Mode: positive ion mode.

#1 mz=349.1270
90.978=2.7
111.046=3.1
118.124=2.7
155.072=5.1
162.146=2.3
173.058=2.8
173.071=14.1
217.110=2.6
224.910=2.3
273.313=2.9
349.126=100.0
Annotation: Fragments with one fitting formula: 118.124 C6H16NO+, 111.046 C6H7O2+. No formula scored well. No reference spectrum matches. Elutes at 3.5 min.

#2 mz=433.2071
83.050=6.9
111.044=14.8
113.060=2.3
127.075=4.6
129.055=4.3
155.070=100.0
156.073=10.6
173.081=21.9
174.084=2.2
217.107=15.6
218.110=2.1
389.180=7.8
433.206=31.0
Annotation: [M+H]+ of C20H32O10; best candidate, uncertain: 1,4,7,14,17,20-hexaoxacyclohexacosane-8,13,21,26-tetrone, O=C1CCCCC(=O)OCCOCCOC(=O)CCCCC(=O)OCCOCCO1. Likely class: Carboxylic acids and derivatives. Confidence 0.67. Elutes at 3.5 min.
Fragment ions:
  433.206 precursor
  389.180 C18H29O9+
  217.107 C10H17O5+
  173.081 C8H13O4+
  155.070 C8H11O3+
  129.055 C6H9O3+
  127.075 C7H11O2+
  111.044 C6H7O2+
  83.050 C5H7O+
Ranked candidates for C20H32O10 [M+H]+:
  0.67 1,4,7,14,17,20-hexaoxacyclohexacosane-8,13,21,26-tetrone, O=C1CCCCC(=O)OCCOCCOC(=O)CCCCC(=O)OCCOCCO1
  0.33 something else

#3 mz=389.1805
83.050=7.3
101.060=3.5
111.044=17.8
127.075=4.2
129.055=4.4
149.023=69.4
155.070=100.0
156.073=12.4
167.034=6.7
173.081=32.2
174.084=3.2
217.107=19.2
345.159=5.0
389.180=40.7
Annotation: [M+H]+ of C18H28O9; best candidate, uncertain: 1,4,7,14,17-pentaoxacyclotricosane-8,13,18,23-tetrone, O=C1CCCCC(=O)OCCOC(=O)CCCCC(=O)OCCOCCO1. Confidence 0.65. Elutes at 3.5 min.
Fragment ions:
  389.180 precursor
  345.159 C16H25O8+
  217.107 C10H17O5+
  173.081 C8H13O4+
  167.034 C8H7O4+
  155.070 C8H11O3+
  149.023 C8H5O3+
  129.055 C6H9O3+
  127.075 C7H11O2+
  111.044 C6H7O2+
  83.050 C5H7O+
Ranked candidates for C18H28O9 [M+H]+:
  0.65 1,4,7,14,17-pentaoxacyclotricosane-8,13,18,23-tetrone, O=C1CCCCC(=O)OCCOC(=O)CCCCC(=O)OCCOCCO1
  0.35 something else

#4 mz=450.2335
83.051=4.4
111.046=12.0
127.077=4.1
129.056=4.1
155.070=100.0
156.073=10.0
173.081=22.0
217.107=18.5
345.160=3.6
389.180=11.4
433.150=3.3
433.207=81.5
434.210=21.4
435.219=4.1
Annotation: [M+NH4]+ of C20H32O10, probably 1,4,7,14,17,20-hexaoxacyclohexacosane-8,13,21,26-tetrone, O=C1CCCCC(=O)OCCOCCOC(=O)CCCCC(=O)OCCOCCO1. Confidence 0.74. Elutes at 3.5 min.
Fragment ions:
  433.207 C20H33O10+
  389.180 C18H29O9+
  217.107 C10H17O5+
  173.081 C8H13O4+
  155.070 C8H11O3+
  129.056 C6H9O3+
  127.077 C7H11O2+
  111.046 C6H7O2+
  83.051 C5H7O+
Ranked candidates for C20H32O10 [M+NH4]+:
  0.74 1,4,7,14,17,20-hexaoxacyclohexacosane-8,13,21,26-tetrone, O=C1CCCCC(=O)OCCOCCOC(=O)CCCCC(=O)OCCOCCO1
  0.26 something else

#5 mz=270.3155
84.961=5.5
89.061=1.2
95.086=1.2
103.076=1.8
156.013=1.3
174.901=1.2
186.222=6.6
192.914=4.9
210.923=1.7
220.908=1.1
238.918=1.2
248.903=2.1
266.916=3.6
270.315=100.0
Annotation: Best ion formula, uncertain: C18H40N+. A better scan would help confirm this. Elutes at 3.5 min.

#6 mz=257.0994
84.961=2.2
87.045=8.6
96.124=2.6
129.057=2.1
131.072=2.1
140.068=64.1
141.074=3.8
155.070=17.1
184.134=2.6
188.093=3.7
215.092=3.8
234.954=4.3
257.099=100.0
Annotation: Ion formula C10H18NaO6+; adduct and structure open. This ion alone may not settle the call. Elutes at 3.5 min.

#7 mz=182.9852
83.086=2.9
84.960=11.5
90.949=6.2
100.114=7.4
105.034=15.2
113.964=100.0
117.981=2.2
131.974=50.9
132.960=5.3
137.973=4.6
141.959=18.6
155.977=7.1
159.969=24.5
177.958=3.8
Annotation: Reads as inorganic or metal-containing ion. Confidence 0.80. Elutes at 3.5 min.

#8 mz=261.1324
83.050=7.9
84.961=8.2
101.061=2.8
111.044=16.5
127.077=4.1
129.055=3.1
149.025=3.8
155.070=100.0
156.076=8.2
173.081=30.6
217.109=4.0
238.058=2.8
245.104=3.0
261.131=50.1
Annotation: Likely magnesium adduct ion: MgC12H19N3O2+. Confidence 0.65. Elutes at 3.5 min.

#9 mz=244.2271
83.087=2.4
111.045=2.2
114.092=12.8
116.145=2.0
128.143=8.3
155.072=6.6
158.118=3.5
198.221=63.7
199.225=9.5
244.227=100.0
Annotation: Ion C14H30NO2+, likely [M+H]+ of C14H29NO2; structure open. Likely class: Carboxylic acids and derivatives. A better scan would help confirm this. Confidence 0.82. Elutes at 3.6 min.
Fragment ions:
  244.227 precursor
  198.221 C13H28N+
  158.118 C8H16NO2+
  128.143 C8H18N+
  114.092 C6H12NO+

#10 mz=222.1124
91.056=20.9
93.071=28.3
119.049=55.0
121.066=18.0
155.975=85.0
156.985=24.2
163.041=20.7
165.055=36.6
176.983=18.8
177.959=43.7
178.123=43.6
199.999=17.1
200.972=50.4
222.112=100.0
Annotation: Ion formula C12H16NO3+; adduct and structure open. Elutes at 3.6 min.

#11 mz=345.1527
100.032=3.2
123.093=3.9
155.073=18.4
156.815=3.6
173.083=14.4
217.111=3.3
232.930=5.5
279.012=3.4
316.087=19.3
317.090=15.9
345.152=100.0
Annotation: Ion formula C14H26NaO8+; adduct and structure open. This ion alone may not settle the call. Elutes at 3.6 min.

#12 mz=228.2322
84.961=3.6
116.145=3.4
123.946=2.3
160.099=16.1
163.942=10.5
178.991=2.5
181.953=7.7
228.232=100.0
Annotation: Best ion formula, uncertain: C14H30NO+. Elutes at 3.6 min.

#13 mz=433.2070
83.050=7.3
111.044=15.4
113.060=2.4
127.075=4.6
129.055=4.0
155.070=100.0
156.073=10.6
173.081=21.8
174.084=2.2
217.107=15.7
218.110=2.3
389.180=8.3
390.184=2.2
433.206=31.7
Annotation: [M+H]+ of C20H32O10; best candidate, uncertain: 1,4,7,14,17,20-hexaoxacyclohexacosane-8,13,21,26-tetrone, O=C1CCCCC(=O)OCCOCCOC(=O)CCCCC(=O)OCCOCCO1. Likely class: Carboxylic acids and derivatives. Confidence 0.67. Elutes at 3.6 min.
Fragment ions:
  433.206 precursor
  389.180 C18H29O9+
  217.107 C10H17O5+
  173.081 C8H13O4+
  155.070 C8H11O3+
  127.075 C7H11O2+
  111.044 C6H7O2+
  83.050 C5H7O+
Ranked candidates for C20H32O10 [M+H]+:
  0.67 1,4,7,14,17,20-hexaoxacyclohexacosane-8,13,21,26-tetrone, O=C1CCCCC(=O)OCCOCCOC(=O)CCCCC(=O)OCCOCCO1
  0.33 something else

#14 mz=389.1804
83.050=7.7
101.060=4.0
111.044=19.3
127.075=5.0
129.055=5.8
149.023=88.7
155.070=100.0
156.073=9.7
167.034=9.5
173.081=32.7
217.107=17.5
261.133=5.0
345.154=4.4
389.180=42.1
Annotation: [M+H]+ of C18H28O9; best candidate, uncertain: 1,4,7,14,17-pentaoxacyclotricosane-8,13,18,23-tetrone, O=C1CCCCC(=O)OCCOC(=O)CCCCC(=O)OCCOCCO1. Confidence 0.65. Elutes at 3.6 min.
Fragment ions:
  389.180 precursor
  345.154 C16H25O8+
  261.133 C12H21O6+
  217.107 C10H17O5+
  173.081 C8H13O4+
  167.034 C8H7O4+
  155.070 C8H11O3+
  149.023 C8H5O3+
  129.055 C6H9O3+
  127.075 C7H11O2+
  111.044 C6H7O2+
  101.060 C5H9O2+
  83.050 C5H7O+
Ranked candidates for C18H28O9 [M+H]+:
  0.65 1,4,7,14,17-pentaoxacyclotricosane-8,13,18,23-tetrone, O=C1CCCCC(=O)OCCOC(=O)CCCCC(=O)OCCOCCO1
  0.35 something else

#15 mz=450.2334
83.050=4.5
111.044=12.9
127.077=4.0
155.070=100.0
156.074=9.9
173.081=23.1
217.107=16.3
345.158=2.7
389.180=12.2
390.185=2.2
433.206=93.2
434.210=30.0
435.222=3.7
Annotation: [M+NH4]+ of C20H32O10, probably 1,4,7,14,17,20-hexaoxacyclohexacosane-8,13,21,26-tetrone, O=C1CCCCC(=O)OCCOCCOC(=O)CCCCC(=O)OCCOCCO1. Likely class: Carboxylic acids and derivatives. Confidence 0.74. Elutes at 3.6 min.
Fragment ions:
  433.206 C20H33O10+
  389.180 C18H29O9+
  217.107 C10H17O5+
  173.081 C8H13O4+
  155.070 C8H11O3+
  127.077 C7H11O2+
  111.044 C6H7O2+
  83.050 C5H7O+
Ranked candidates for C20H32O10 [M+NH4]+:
  0.74 1,4,7,14,17,20-hexaoxacyclohexacosane-8,13,21,26-tetrone, O=C1CCCCC(=O)OCCOCCOC(=O)CCCCC(=O)OCCOCCO1
  0.26 something else

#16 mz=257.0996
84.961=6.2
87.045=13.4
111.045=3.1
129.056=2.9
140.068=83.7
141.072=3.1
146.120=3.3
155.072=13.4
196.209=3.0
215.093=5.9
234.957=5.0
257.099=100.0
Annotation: Ion formula C10H18NaO6+; adduct and structure open. This ion alone may not settle the call. Elutes at 3.6 min.

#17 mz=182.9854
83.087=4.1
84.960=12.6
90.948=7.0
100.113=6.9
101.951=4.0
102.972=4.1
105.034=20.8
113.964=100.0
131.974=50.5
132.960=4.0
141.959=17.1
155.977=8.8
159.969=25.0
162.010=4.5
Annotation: Reads as inorganic or metal-containing ion. Confidence 0.80. Elutes at 3.6 min.

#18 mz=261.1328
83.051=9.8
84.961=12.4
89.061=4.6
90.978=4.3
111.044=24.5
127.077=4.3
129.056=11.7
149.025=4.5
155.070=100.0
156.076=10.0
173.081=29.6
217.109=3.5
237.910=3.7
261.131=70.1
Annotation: Likely magnesium adduct ion: MgC12H19N3O2+. Confidence 0.65. Elutes at 3.6 min.

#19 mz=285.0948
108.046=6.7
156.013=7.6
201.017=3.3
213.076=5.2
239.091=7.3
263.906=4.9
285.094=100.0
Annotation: Best ion formula, uncertain: C11H18NaO7+. This ion alone may not settle the call. Elutes at 3.7 min.

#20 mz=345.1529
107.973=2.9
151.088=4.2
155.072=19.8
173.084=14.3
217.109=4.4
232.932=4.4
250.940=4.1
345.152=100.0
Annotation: Ion formula C14H26NaO8+; adduct and structure open. This ion alone may not settle the call. Elutes at 3.7 min.

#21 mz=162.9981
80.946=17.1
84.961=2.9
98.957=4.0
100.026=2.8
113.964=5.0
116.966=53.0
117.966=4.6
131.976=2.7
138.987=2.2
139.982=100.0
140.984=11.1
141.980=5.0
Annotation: Reads as inorganic or metal-containing ion. Confidence 0.80. Elutes at 3.7 min.

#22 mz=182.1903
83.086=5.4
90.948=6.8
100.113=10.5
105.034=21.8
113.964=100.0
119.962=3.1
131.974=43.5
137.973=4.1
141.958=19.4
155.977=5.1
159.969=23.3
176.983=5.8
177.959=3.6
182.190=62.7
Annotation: Ion formula C12H24N+; adduct and structure open. Some main peaks are unassigned, so the spectrum may be mixed. Elutes at 3.7 min.

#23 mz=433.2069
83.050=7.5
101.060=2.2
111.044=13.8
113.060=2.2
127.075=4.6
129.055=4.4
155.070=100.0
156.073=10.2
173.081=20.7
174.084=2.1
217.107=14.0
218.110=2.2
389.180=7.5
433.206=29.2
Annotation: [M+H]+ of C20H32O10; best candidate, uncertain: 1,4,7,14,17,20-hexaoxacyclohexacosane-8,13,21,26-tetrone, O=C1CCCCC(=O)OCCOCCOC(=O)CCCCC(=O)OCCOCCO1. Likely class: Carboxylic acids and derivatives. Confidence 0.67. Elutes at 3.7 min.
Fragment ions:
  433.206 precursor
  389.180 C18H29O9+
  217.107 C10H17O5+
  173.081 C8H13O4+
  155.070 C8H11O3+
  129.055 C6H9O3+
  127.075 C7H11O2+
  111.044 C6H7O2+
  83.050 C5H7O+
Ranked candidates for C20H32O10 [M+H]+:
  0.67 1,4,7,14,17,20-hexaoxacyclohexacosane-8,13,21,26-tetrone, O=C1CCCCC(=O)OCCOCCOC(=O)CCCCC(=O)OCCOCCO1
  0.33 something else

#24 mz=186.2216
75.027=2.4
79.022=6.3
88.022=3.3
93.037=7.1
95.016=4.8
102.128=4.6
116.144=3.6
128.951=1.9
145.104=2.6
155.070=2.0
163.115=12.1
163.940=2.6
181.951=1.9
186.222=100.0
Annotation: Best ion formula, uncertain: C12H28N+. Possibly formed in the source. Elutes at 3.7 min.

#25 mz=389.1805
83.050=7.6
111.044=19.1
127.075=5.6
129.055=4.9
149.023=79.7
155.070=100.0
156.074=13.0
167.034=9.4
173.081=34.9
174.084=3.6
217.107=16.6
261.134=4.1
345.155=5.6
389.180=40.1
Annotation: [M+H]+ of C18H28O9; best candidate, uncertain: 1,4,7,14,17-pentaoxacyclotricosane-8,13,18,23-tetrone, O=C1CCCCC(=O)OCCOC(=O)CCCCC(=O)OCCOCCO1. Confidence 0.65. Elutes at 3.7 min.
Fragment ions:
  389.180 precursor
  345.155 C16H25O8+
  261.134 C12H21O6+
  217.107 C10H17O5+
  173.081 C8H13O4+
  167.034 C8H7O4+
  155.070 C8H11O3+
  149.023 C8H5O3+
  129.055 C6H9O3+
  127.075 C7H11O2+
  111.044 C6H7O2+
  83.050 C5H7O+
Ranked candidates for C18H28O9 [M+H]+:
  0.65 1,4,7,14,17-pentaoxacyclotricosane-8,13,18,23-tetrone, O=C1CCCCC(=O)OCCOC(=O)CCCCC(=O)OCCOCCO1
  0.35 something else

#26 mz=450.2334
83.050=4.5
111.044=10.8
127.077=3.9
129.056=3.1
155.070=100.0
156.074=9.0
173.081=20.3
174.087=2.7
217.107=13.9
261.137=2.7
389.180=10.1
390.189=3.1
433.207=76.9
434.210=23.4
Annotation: [M+NH4]+ of C20H32O10, probably 1,4,7,14,17,20-hexaoxacyclohexacosane-8,13,21,26-tetrone, O=C1CCCCC(=O)OCCOCCOC(=O)CCCCC(=O)OCCOCCO1. Confidence 0.74. Elutes at 3.7 min.
Fragment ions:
  433.207 C20H33O10+
  389.180 C18H29O9+
  217.107 C10H17O5+
  173.081 C8H13O4+
  155.070 C8H11O3+
  111.044 C6H7O2+
  83.050 C5H7O+
Ranked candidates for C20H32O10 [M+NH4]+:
  0.74 1,4,7,14,17,20-hexaoxacyclohexacosane-8,13,21,26-tetrone, O=C1CCCCC(=O)OCCOCCOC(=O)CCCCC(=O)OCCOCCO1
  0.26 something else

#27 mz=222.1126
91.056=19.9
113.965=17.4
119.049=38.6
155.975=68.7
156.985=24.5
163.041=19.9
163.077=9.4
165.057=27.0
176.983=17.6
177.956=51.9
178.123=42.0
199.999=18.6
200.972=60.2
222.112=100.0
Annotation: Ion formula C12H16NO3+; adduct and structure open. Some main peaks are unassigned, so the spectrum may be mixed. Elutes at 3.7 min.

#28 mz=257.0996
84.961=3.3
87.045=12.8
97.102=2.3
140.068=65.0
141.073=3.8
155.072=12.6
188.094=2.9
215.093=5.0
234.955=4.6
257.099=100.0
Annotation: Ion formula C10H18NaO6+; adduct and structure open. This ion alone may not settle the call. Elutes at 3.7 min.

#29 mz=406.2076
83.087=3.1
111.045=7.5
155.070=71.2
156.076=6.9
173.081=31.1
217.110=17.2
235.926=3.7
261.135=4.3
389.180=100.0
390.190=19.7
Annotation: Tentatively 1,4,7,14,17-pentaoxacyclotricosane-8,13,18,23-tetrone, O=C1CCCCC(=O)OCCOC(=O)CCCCC(=O)OCCOCCO1 or a related isomer (C18H28O9, [M+NH4]+). Confidence 0.53. Elutes at 3.7 min.
Fragment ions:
  389.180 C18H29O9+
  261.135 C12H21O6+
  173.081 C8H13O4+
  155.070 C8H11O3+
  111.045 C6H7O2+
Ranked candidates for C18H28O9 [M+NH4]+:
  0.38 1,4,7,14,17-pentaoxacyclotricosane-8,13,18,23-tetrone, O=C1CCCCC(=O)OCCOC(=O)CCCCC(=O)OCCOCCO1
  0.62 something else

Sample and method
Acquired on: Q Exactive
Study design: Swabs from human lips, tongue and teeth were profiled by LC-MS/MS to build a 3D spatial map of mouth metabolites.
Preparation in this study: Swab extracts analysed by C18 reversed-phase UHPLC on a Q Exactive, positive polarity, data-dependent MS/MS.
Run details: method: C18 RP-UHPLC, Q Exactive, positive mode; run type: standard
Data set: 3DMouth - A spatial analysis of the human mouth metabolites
Tags: Human, Swab, Mouth, Teeth
Repository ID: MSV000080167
